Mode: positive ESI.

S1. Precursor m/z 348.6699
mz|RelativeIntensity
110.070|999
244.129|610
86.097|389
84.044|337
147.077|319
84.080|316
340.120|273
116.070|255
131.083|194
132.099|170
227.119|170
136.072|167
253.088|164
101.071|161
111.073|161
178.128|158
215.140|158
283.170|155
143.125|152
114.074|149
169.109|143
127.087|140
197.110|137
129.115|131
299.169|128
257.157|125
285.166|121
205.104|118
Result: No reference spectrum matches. No confident formula. Low-mass fragments fit 127.087 C6H11N2O+, 116.070 C5H10NO2+, 101.071 C4H9N2O+, 86.097 C5H12N+, 84.080 C5H10N+, 84.044 C4H6NO+. RT 0.9 min.

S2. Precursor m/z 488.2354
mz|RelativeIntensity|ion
318.130|999|C12H20N3O7+
86.060|172|C4H8NO+
171.075|119|C7H11N2O3+
486.256|99|
143.080|87|C6H11N2O2+
86.096|81|C5H12N+
319.131|76|
205.083|57|C7H13N2O5+
226.121|48|C15H16NO+
171.113|44|C8H15N2O2+
130.048|37|
258.106|33|
373.174|30|
143.118|27|
84.041|26|
317.143|26|
320.129|24|
187.074|22|
148.062|22|
229.156|22|
120.079|22|
189.085|21|
175.117|20|
227.111|19|
488.230|19|C20H34N5O9+ precursor
87.061|18|
211.142|18|
144.119|17|
Result: Tentatively CC(C)CC(NC(=O)CN)C(=O)N1CC(O)CC1C(=O)NCC(=O)NC(CCC(=O)O)C(=O)O or a related isomer (C20H33N5O9, [M+H]+). RT 1.0 min.
Possible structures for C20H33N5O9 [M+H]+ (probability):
0.41 CC(C)CC(NC(=O)CN)C(=O)N1CC(O)CC1C(=O)NCC(=O)NC(CCC(=O)O)C(=O)O
0.04 CCC(C)C(NC(=O)CN)C(=O)N1CC(O)CC1C(=O)NCC(=O)NC(CCC(=O)O)C(=O)O (in silico)
0.55 not listed

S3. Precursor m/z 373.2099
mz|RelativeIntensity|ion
233.131|999|
261.123|949|C14H17N2O3+
136.074|486|C6H8N4+•
203.101|446|C8H15N2O4+
373.208|379|C16H29N4O6+ precursor
86.095|370|C5H12N+
302.172|350|
86.060|320|C4H8NO+
116.071|291|C5H10NO2+
185.088|291|
279.135|246|
129.100|226|
227.174|200|C12H23N2O2+
199.179|174|C11H23N2O+
143.116|138|
147.074|134|
243.072|100|C8H11N4O5+
205.120|95|
355.189|93|
156.089|91|
244.117|91|C11H18NO5+
185.129|88|
150.096|83|
143.080|81|C6H11N2O2+
157.102|81|
233.093|81|
220.996|79|
185.168|76|
Result: C16H29N4O6+; most likely C16H28N4O6 as [M+H]+. No structure assigned. This scan alone may not settle the call. RT 1.2 min.
Possible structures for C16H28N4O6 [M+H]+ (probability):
0.10 CC(C)CC(NC(=O)CNC(=O)C1CC(O)CN1C(=O)C(C)N)C(=O)O (in silico)
0.90 not listed

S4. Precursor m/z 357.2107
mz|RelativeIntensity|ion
116.070|999|C5H10NO2+
129.102|516|C6H13N2O+
110.070|479|C5H8N3+
84.079|416|
289.159|386|
84.044|318|C4H6NO+
187.109|264|C11H13N3+•
166.064|188|C12H8N+
86.095|180|C5H12N+
176.121|165|
303.156|151|C16H21N3O3+•
197.125|125|C5H17N4O4+
156.077|115|
239.147|105|
227.103|103|C10H15N2O4+
352.185|102|
85.082|93|
88.038|87|C3H6NO2+
211.117|81|C9H15N4O2+
334.225|80|
117.074|78|
141.102|77|C7H13N2O+
181.061|75|C8H9N2O3+
111.070|66|
189.122|63|C8H17N2O3+
198.128|61|
224.179|61|
178.129|60|
Result: C16H29N4O5+; most likely C16H28N4O5 as [M+H]+. No structure assigned. RT 1.6 min.

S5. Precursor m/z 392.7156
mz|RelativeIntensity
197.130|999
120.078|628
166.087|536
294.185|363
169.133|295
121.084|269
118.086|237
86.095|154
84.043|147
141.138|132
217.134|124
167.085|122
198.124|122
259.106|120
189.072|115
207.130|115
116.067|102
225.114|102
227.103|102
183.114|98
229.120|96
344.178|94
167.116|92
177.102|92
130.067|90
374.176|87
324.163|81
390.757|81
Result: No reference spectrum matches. No confident formula. Low-mass fragments fit 141.138 C8H17N2+, 118.086 C5H12NO2+. RT 2.8 min.

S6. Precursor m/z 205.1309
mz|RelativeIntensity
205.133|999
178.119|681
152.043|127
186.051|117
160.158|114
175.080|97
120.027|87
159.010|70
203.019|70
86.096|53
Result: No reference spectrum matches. No confident formula. Mass differences fit HCN to 178.119. Low-mass fragments fit 86.096 C5H12N+. RT 2.8 min.

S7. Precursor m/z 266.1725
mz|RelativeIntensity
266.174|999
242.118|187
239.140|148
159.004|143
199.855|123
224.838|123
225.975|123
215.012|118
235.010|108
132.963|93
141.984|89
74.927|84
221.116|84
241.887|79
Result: The ion is C13H25NNaO3+. This ion alone may not settle the call. RT 3.1 min.

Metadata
Source given for the study: Homo sapiens
MS platform: maXis
This injection: strain: Escherichia coli MS 16-3; medium: brain heart infusion broth; material: culture supernatant; method: C18 reverse phase, positive ESI, maXis Impact HD; extract: SPE, 100% methanol elution; setting: aerobic
Study: HMP cultures full set
